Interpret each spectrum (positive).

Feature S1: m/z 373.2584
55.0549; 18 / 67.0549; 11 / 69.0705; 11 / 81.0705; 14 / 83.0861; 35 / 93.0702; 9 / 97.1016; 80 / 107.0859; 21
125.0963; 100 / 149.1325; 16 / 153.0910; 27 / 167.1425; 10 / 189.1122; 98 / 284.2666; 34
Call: Ion formula probably C20H37O6+. tR 9.7 min.
Annotated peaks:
  m/z 55.0549 C4H7+
  m/z 67.0549 C5H7+
  m/z 69.0705 C5H9+
  m/z 81.0705 C6H9+
  m/z 83.0861 C6H11+
  m/z 93.0702 C7H9+
  m/z 97.1016 C7H13+
  m/z 107.0859 C8H11+
  m/z 125.0963 C8H13O+
  m/z 149.1325 C11H17+
  m/z 153.0910 C9H13O2+
  m/z 189.1122 C9H17O4+

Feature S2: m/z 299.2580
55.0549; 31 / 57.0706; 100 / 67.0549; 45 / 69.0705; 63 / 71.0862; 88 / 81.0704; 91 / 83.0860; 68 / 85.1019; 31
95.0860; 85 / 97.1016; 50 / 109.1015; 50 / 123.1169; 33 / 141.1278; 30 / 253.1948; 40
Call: C18H35O3+; most likely C18H34O3 as [M+H]+. No structure assigned. tR 9.7 min.
Structure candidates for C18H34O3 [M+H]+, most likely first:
  9-Oxooctadecanoic acid, CCCCCCCCCC(=O)CCCCCCCC(=O)O 46%
  10-Oxooctadecanoic acid, CCCCCCCCC(=O)CCCCCCCCC(=O)O 5%
  FA 18:1+1O, CCCCCCCCC1OC1CCCCCCCC(=O)O 4%
  something else 45%
Annotated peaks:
  m/z 55.0549 C4H7+
  m/z 57.0706 C4H9+
  m/z 67.0549 C5H7+
  m/z 69.0705 C5H9+
  m/z 71.0862 C5H11+
  m/z 81.0704 C6H9+
  m/z 83.0860 C6H11+
  m/z 85.1019 C6H13+
  m/z 95.0860 C7H11+
  m/z 97.1016 C7H13+
  m/z 109.1015 C8H13+
  m/z 123.1169 C9H15+
  m/z 141.1278 C9H17O+

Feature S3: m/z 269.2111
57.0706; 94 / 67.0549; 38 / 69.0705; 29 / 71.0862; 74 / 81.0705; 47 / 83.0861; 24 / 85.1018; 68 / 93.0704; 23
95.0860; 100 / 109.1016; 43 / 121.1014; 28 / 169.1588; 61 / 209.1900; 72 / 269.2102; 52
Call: Losses from the precursor: C2H4O2 to 209.1900. Small ions: 121.1014 C9H13+, 109.1016 C8H13+, 95.0860 C7H11+, 93.0704 C7H9+, 85.1018 C6H13+, 83.0861 C6H11+, 81.0705 C6H9+, 71.0862 C5H11+, 69.0705 C5H9+, 67.0549 C5H7+. tR 9.7 min.

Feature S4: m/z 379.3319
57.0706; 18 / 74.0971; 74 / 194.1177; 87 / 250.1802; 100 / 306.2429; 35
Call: C23H43N2O2+; most likely C23H39NO2 as [M+NH4]+. No structure assigned. Likely class: Benzene and substituted derivatives. tR 9.7 min.
Annotated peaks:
  m/z 57.0706 C4H9+
  m/z 74.0971 C4H12N+
  m/z 194.1177 C11H16NO2+
  m/z 250.1802 C15H24NO2+
  m/z 306.2429 C19H32NO2+ loss of C4H11N

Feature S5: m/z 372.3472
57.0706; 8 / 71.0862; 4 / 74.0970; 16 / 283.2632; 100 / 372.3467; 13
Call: Likely 2-hexadecanoyloxyethyl-(2-hydroxyethyl)-dimethylazanium, CCCCCCCCCCCCCCCC(=O)OCC[N+](C)(C)CCO or a close isomer (C22H46NO3, [M]+). tR 9.7 min.
Structure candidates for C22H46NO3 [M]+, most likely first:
  2-hexadecanoyloxyethyl-(2-hydroxyethyl)-dimethylazanium, CCCCCCCCCCCCCCCC(=O)OCC[N+](C)(C)CCO 71%
  something else 29%
Annotated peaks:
  m/z 57.0706 C4H9+
  m/z 71.0862 C5H11+
  m/z 74.0970 C4H12N+
  m/z 283.2632 C18H35O2+ loss of C4H11NO
  m/z 372.3467 precursor

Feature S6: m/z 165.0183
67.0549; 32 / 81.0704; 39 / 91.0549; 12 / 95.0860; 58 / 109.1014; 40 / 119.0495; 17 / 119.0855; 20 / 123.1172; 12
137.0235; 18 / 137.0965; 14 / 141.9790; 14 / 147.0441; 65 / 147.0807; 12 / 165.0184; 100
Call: Losses from the precursor: CO to 137.0235. Small ions: 137.0235 C7H5O3+. tR 9.7 min.

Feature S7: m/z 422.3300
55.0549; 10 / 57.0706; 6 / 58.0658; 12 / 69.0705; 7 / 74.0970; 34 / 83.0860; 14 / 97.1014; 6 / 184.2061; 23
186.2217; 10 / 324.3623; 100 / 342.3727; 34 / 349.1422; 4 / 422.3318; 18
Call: Small ions: 97.1014 C7H13+, 83.0860 C6H11+, 74.0970 C4H12N+, 69.0705 C5H9+, 58.0658 C3H8N+. tR 9.7 min.

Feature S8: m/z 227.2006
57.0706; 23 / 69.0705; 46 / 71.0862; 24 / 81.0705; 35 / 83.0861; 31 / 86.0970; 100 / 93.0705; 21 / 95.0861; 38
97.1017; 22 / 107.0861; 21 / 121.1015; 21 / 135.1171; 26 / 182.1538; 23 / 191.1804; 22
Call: Losses from the precursor: 2 H2O to 191.1804. Small ions: 97.1017 C7H13+, 95.0861 C7H11+, 83.0861 C6H11+, 81.0705 C6H9+, 71.0862 C5H11+, 69.0705 C5H9+. tR 9.7 min.

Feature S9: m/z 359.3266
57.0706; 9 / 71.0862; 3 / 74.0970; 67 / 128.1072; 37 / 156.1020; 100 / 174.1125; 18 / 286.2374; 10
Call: Ion formula probably C20H43N2O3+. Another ion of the same compound would help confirm this. tR 9.8 min.
Annotated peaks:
  m/z 57.0706 C4H9+
  m/z 74.0970 C4H12N+
  m/z 128.1072 C7H14NO+
  m/z 156.1020 C8H14NO2+
  m/z 174.1125 C8H16NO3+

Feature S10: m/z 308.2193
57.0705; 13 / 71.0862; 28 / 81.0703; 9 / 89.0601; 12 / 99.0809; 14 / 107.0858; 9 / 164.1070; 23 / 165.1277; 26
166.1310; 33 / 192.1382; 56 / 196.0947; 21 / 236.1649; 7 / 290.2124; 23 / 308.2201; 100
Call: Ion formula C16H31NNaO3+; adduct and structure open. Another ion of the same compound would help confirm this. tR 9.8 min.
Annotated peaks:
  m/z 57.0705 C4H9+
  m/z 71.0862 C5H11+
  m/z 81.0703 C6H9+
  m/z 99.0809 C6H11O+
  m/z 107.0858 C8H11+
  m/z 164.1070 C10H14NO+
  m/z 165.1277 C11H17O+
  m/z 196.0947 C8H15NNaO3+
  m/z 308.2201 precursor

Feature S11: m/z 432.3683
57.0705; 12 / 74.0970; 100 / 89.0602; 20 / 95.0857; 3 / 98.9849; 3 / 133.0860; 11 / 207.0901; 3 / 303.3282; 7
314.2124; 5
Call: Ion formula probably C24H50NO5+. tR 9.8 min.
Annotated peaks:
  m/z 57.0705 C4H9+
  m/z 74.0970 C4H12N+

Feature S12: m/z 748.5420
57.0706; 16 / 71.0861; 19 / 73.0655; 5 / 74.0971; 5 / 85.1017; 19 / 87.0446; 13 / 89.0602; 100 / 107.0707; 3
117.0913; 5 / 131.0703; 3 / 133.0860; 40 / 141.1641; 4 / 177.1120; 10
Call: [M+NH4]+ of C36H74O14; a weak lead is CCCCCCCCCCOCCOCCOCCOCCOCCOCCOCCOCCOCCOCCOCCOCCOCCO or something close to it. tR 9.8 min.
Structure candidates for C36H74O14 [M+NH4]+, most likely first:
  CCCCCCCCCCOCCOCCOCCOCCOCCOCCOCCOCCOCCOCCOCCOCCOCCO 61%
  something else 39%
Annotated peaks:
  m/z 57.0706 C4H9+
  m/z 71.0861 C5H11+
  m/z 73.0655 C4H9O+
  m/z 85.1017 C6H13+
  m/z 87.0446 C4H7O2+
  m/z 89.0602 C4H9O2+
  m/z 117.0913 C6H13O2+
  m/z 133.0860 C6H13O3+
  m/z 177.1120 C8H17O4+

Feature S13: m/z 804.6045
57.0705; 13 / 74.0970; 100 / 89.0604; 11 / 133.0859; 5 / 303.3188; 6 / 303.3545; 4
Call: Small ions: 133.0859 C6H13O3+, 89.0604 C4H9O2+, 74.0970 C4H12N+, 57.0705 C4H9+. tR 9.8 min.

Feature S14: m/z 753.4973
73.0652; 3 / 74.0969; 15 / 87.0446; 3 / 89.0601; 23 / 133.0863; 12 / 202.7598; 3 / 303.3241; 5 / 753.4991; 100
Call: [M+Na]+ of C36H74O14; a weak lead is CCCCCCCCCCOCCOCCOCCOCCOCCOCCOCCOCCOCCOCCOCCOCCOCCO or something close to it. Likely class: Organooxygen compounds. Another ion of the same compound would help confirm this. tR 9.8 min.
Annotated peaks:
  m/z 73.0652 C4H9O+
  m/z 87.0446 C4H7O2+
  m/z 89.0601 C4H9O2+
  m/z 133.0863 C6H13O3+
  m/z 753.4991 precursor

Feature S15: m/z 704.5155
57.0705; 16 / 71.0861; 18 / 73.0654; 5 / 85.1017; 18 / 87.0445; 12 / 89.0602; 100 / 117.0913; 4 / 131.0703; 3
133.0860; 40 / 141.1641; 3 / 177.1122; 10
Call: [M+NH4]+ of C34H70O13; a weak lead is CCCCCCCCCCOCCOCCOCCOCCOCCOCCOCCOCCOCCOCCOCCOCCO or something close to it. tR 9.8 min.
Structure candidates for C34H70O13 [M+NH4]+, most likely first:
  CCCCCCCCCCOCCOCCOCCOCCOCCOCCOCCOCCOCCOCCOCCOCCO 58%
  something else 42%
Annotated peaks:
  m/z 57.0705 C4H9+
  m/z 71.0861 C5H11+
  m/z 73.0654 C4H9O+
  m/z 85.1017 C6H13+
  m/z 87.0445 C4H7O2+
  m/z 89.0602 C4H9O2+
  m/z 133.0860 C6H13O3+
  m/z 177.1122 C8H17O4+

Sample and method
Acquired on: Q Exactive HF
Preparation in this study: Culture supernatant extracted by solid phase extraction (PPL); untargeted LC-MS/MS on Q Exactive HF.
Study design: Exo-metabolomics of culture supernatant from iron oxidizing bacteria, compared with medium blanks. Supernatants were solid phase extracted and analysed by untargeted LC-MS/MS.
Extract: solid phase extraction (PPL)
Run type: medium control
Study: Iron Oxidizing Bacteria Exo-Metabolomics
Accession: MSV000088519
